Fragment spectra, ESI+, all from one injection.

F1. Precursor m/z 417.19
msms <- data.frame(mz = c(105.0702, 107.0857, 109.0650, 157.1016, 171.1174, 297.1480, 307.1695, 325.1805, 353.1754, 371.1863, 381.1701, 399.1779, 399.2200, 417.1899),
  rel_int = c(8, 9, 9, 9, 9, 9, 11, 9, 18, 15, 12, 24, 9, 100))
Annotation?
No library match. No formula scored well. Fragments with one fitting formula: 171.1174 C13H15+, 109.0650 C7H9O+, 107.0857 C8H11+, 105.0702 C8H9+. RT 6.8 min.

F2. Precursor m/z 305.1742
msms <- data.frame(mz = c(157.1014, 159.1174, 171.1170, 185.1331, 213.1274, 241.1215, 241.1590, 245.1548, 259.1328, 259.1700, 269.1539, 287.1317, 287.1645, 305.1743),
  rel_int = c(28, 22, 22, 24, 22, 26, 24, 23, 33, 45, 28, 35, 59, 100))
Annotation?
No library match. No formula scored well. Fragments with one fitting formula: 171.1170 C13H15+, 159.1174 C12H15+. RT 6.8 min.

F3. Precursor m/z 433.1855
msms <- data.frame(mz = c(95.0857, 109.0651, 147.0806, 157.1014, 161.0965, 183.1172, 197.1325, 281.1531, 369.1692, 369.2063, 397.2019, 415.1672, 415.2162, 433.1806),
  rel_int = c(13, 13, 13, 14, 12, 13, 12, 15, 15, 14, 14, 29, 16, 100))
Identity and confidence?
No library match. No formula scored well. Fragments with one fitting formula: 109.0651 C7H9O+, 95.0857 C7H11+. RT 6.8 min.

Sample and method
Source given for the study: environmental samples
Instrument: Q Exactive
Material: seawater dissolved organic matter
Method: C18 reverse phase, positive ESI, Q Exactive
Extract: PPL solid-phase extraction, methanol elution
Latitude and longitude as deposited: 34.85 N, 121.49 W
Title: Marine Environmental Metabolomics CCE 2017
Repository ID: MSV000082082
